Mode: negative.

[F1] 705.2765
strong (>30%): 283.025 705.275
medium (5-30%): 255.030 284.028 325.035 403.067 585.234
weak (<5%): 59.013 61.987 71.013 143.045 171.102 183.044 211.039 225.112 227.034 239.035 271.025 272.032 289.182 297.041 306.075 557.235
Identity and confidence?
Tentative formulas, best first: C36H41N4O11- (90% of fragment height). Collision energy 27.5.

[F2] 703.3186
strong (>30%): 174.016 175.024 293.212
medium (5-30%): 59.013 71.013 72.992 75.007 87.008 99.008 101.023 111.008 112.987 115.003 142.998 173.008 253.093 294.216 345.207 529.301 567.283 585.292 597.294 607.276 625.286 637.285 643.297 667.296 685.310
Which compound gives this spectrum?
Tentative formulas, best first: C34H47N4O12- (90% of fragment height). Losses from the precursor: H2O to 685.310. Collision energy 27.5.

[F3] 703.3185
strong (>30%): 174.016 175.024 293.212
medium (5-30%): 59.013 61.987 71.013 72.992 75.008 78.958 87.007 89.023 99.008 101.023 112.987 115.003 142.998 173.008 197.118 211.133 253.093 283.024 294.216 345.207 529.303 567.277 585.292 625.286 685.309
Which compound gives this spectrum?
Tentative formulas, best first: C34H47N4O12- (87% of fragment height). Collision energy 27.5.

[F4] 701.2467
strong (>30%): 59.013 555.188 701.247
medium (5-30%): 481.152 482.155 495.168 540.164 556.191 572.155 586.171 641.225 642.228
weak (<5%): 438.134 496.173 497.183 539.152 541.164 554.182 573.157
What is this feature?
Tentative formulas, best first: C34H39F2N4O8S- (100% of fragment height); C33H38FN4O12- (96% of fragment height). Collision energy 27.5.

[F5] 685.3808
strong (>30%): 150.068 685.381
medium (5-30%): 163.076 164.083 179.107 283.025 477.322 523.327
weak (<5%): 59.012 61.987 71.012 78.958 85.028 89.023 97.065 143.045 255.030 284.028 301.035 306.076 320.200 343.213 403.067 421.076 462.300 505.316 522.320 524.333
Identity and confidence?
Tentative formulas, best first: C36H53N4O9- (89% of fragment height). Collision energy 27.5.

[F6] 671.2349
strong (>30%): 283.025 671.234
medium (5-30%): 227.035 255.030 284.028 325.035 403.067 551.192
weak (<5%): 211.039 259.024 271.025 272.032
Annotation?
Tentative formulas, best first: C35H35N4O10- (100% of fragment height). Collision energy 27.5.

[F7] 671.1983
strong (>30%): 283.025 671.198 [C33H35O15- precursor]
medium (5-30%): 255.030 284.028 301.035 [C15H9O7-] 403.067 [C19H15O10-] 421.077 [C19H17O11-]
weak (<5%): 59.013 223.134 227.034 259.024 271.025 273.040 325.036 [C17H9O7-] 331.045 404.070 627.211
Which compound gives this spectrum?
Ion C33H35O15-, likely [M-H]- of C33H36O15; structure open. Collision energy 27.5.

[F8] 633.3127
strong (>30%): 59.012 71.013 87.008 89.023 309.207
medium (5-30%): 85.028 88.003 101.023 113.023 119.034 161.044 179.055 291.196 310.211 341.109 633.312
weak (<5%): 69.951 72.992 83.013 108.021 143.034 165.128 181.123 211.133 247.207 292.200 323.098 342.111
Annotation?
The ion is C30H49O14-. Collision energy 27.5.

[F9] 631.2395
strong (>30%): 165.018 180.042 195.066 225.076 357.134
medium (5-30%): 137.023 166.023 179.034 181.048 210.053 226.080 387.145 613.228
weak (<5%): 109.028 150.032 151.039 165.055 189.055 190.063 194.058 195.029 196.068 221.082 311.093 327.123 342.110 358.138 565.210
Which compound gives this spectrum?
Tentative formulas, best first: C33H35N4O9- (91% of fragment height). Collision energy 27.5.

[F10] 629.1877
strong (>30%): 283.025 403.067 [C19H15O10-]
medium (5-30%): 225.113 [C12H17O4-] 227.034 [C13H7O4-] 255.030 284.028 629.187 [C31H33O14- precursor]
weak (<5%): 183.044 211.039 271.025 272.032 313.035 325.035 [C17H9O7-] 404.070 509.146 [C27H25O10-]
What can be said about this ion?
Ion formula probably C31H33O14-. Collision energy 27.5.

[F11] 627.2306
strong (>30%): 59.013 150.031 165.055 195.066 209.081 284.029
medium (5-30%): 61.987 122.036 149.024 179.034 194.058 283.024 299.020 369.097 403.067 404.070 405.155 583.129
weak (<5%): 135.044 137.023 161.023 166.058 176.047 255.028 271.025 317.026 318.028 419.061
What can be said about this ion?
Fragments with one fitting formula: 150.031 C6H4N3O2-, 122.036 C5H4N3O-. Collision energy 27.5.

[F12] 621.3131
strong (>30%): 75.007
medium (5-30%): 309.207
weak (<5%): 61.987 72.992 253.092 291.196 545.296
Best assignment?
Tentative formulas, best first: C30H45N4O10- (79% of fragment height). Collision energy 27.5.

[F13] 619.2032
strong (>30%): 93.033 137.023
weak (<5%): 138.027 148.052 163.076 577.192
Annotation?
Not annotated. Collision energy 27.5.

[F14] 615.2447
strong (>30%): 181.050 [C7H7N3O3-•] 357.134 [C20H21O6-]
medium (5-30%): 136.016 151.003 151.039 160.052 [C8H6N3O-] 166.026 [C6H4N3O3-] 175.075 189.055 [C11H9O3-] 190.062 [C9H8N3O2-] 191.034 205.050 [C11H9O4-] 206.058 [C9H8N3O3-] 221.081 [C12H13O4-] 282.053 [C14H8N3O4-] 283.025 294.053 [C15H8N3O4-] 297.077 [C17H13O5-] 309.076 311.092 [C18H15O5-] 324.100 [C17H14N3O4-] 327.123 342.111 [C17H16N3O5-] 358.137 371.149 387.145 [C21H23O7-] 567.222 597.235 [C33H33N4O7- loss of H2O]
Which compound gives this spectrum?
Ion formula probably C33H35N4O8-. Collision energy 27.5.

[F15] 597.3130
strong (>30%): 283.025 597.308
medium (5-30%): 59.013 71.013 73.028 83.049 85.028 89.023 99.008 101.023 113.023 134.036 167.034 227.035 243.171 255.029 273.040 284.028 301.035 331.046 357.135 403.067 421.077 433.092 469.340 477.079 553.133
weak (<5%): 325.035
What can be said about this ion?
Tentative formulas, best first: C28H45N4O10- (78% of fragment height). Collision energy 27.5.

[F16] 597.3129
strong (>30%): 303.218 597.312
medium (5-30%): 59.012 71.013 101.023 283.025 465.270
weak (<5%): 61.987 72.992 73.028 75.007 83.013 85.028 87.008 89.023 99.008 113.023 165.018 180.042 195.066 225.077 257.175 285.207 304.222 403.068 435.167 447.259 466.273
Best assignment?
Tentative formulas, best first: C28H45N4O10- (93% of fragment height). Collision energy 27.5.

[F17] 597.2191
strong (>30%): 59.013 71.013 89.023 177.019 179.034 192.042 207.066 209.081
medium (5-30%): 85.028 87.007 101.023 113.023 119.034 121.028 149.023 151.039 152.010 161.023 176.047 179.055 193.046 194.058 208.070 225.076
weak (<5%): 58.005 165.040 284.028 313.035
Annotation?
Tentative formulas, best first: C29H33N4O10- (100% of fragment height). Collision energy 27.5.

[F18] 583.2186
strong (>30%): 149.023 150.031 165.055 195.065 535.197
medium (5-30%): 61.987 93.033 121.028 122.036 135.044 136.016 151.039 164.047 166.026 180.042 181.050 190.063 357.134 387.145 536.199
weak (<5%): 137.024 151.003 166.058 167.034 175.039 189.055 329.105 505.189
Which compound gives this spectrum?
Fragments with one fitting formula: 166.026 C6H4N3O3-, 150.031 C6H4N3O2-, 122.036 C5H4N3O-. Collision energy 27.5.

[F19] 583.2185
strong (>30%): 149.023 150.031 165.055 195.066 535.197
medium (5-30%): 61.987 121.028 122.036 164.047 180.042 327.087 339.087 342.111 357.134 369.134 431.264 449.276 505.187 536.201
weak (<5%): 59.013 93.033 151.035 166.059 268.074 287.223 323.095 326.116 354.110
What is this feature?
Fragments with one fitting formula: 150.031 C6H4N3O2-, 122.036 C5H4N3O-. Collision energy 27.5.

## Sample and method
Organism listed for the study: Bombax ceiba
Mass spectrometer: Q Exactive
Dataset: Reference metabolome of Bombax ceiba, several tissues, redundant spectra removed
